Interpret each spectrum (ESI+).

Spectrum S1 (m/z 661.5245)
264.268 (16, C18H34N+), 280.267 (5), 502.498 (53, C34H64NO+ loss of C2H10NO5P), 520.510 (100, C34H66NO2+ loss of C2H8NO4P), 600.473 (9, C34H67NO5P+ loss of C2H7NO), 643.517 (15, C36H72N2O5P+ loss of H2O), 661.527 (51, C36H74N2O6P+ (precursor))
What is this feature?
Probably PE-Cer 34:1;O2, C36H73N2O6P, as [M+H]+. Confidence 0.73. Retention time: 5.9 min.

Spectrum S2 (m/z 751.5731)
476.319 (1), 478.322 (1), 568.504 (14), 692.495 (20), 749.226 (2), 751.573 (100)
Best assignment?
Ion formula C41H81N2NaO6P+; adduct and structure open. This scan alone may not settle the call. Retention time: 6.0 min.

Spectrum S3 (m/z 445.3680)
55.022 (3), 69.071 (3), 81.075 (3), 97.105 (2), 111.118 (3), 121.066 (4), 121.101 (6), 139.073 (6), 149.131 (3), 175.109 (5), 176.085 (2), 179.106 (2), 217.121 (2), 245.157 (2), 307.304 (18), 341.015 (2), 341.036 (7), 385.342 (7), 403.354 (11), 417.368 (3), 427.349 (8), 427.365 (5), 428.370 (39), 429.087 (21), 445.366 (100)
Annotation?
Ion formula C29H49O3+; adduct and structure open. This scan alone may not settle the call. Retention time: 6.0 min.

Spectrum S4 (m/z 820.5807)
125.002 (10), 162.955 (3), 166.063 (4, C5H13NO3P+), 184.075 (54, C12H10NO+), 184.775 (3), 184.860 (4), 184.966 (2), 185.076 (4), 478.324 (3), 496.339 (6, C24H51NO7P+), 526.326 (3), 761.458 (14), 782.569 (46, C44H81NO8P+ loss of C3H2), 820.583 (100, C47H83NO8P+ (precursor))
Best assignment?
Ion formula probably C47H83NO8P+. Retention time: 6.2 min.

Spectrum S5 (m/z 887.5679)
341.305 (12, C21H41O3+), 627.535 (100, C41H71O4+), 887.558 (37, C47H84O13P+ (precursor))
Annotation?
Tentatively the lipid PI 38:4 (C47H83O13P, [M+H]+). Confidence 0.64. Retention time: 5.9 min.

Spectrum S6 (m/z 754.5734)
184.074 (31, C5H15NO4P+), 580.540 (4), 581.541 (3), 582.547 (8, C36H72NO4+ loss of C7H9O3P), 599.506 (11, C39H67O4+ loss of C4H14NO3P), 752.206 (2), 754.572 (100, C43H81NO7P+ (precursor))
What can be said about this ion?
Ion formula probably C43H81NO7P+. Confidence 0.62. Retention time: 6.3 min.

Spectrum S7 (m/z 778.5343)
146.982 (2, C2H5NaO4P+), 184.074 (1), 573.487 (3), 595.471 (12), 719.462 (16, C39H69NaO8P+ loss of C3H9N), 776.071 (1), 778.537 (100, C42H78NNaO8P+ (precursor))
Identity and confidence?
Ion formula probably C42H78NNaO8P+. Confidence 0.51. Retention time: 5.7 min.

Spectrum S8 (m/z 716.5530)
184.075 (11), 575.504 (100, C37H67O4+ loss of C3H12NO3P)
What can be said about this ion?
Ion formula probably C40H79NO7P+. Confidence 0.77. Retention time: 6.4 min.

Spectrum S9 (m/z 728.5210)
146.982 (3, C2H5NaO4P+), 184.075 (6), 264.273 (1), 413.212 (1), 523.472 (4), 544.488 (1), 545.453 (11, C33H62NaO4+ loss of C5H14NO4P), 545.522 (2), 669.450 (13, C35H67NaO8P+ loss of C3H9N), 728.522 (100, C38H76NNaO8P+ (precursor))
Best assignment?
Probably PC 30:0, C38H76NO8P, as [M+Na]+. Confidence 0.80. Retention time: 5.9 min.

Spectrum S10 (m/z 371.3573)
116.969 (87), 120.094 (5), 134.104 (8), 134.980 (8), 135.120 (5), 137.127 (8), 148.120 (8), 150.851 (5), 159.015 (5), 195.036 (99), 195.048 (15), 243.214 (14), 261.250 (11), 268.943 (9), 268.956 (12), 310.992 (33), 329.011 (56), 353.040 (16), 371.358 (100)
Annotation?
Ion formula probably C27H45+. What was isolated is the M+2 isotope of that ion. Retention time: 6.0 min.

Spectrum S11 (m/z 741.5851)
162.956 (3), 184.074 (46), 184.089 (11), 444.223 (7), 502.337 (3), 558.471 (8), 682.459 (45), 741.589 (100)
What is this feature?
Ion formula probably C42H82N2O6P+. This scan alone may not settle the call. Retention time: 5.8 min.

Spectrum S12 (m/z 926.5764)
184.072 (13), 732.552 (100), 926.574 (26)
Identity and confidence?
Ion formula probably C47H86NNaO13P+. Another ion of the same compound would help confirm this. Confidence 0.63. Retention time: 6.1 min.

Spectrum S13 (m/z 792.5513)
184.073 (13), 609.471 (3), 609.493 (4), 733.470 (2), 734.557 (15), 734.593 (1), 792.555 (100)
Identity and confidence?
Ion formula probably C45H79NO8P+. This scan alone may not settle the call. Retention time: 6.0 min.

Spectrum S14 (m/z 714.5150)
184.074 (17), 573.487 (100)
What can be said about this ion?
Candidate ion formulas, none certain: C39H72NO10+ (score 0.44, explains 80%). Retention time: 5.9 min.

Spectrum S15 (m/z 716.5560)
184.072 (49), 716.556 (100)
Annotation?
Ion formula probably C40H79NO7P+. This scan alone may not settle the call. Retention time: 6.0 min.

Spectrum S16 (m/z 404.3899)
135.120 (11), 151.145 (5), 161.131 (5), 203.177 (5), 215.181 (4, C16H23+ loss of C11H27NO), 247.245 (4), 369.351 (100, C27H45+ loss of H2O + NH3), 404.388 (14, C27H50NO+ (precursor))
Identity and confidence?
Ion formula C27H50NO+; adduct and structure open. Class: Steroids and steroid derivatives. This scan alone may not settle the call. Confidence 0.94. Retention time: 6.0 min.

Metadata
Source: Homo sapiens
This injection: method: QTOF positive mode; material: plasma
Data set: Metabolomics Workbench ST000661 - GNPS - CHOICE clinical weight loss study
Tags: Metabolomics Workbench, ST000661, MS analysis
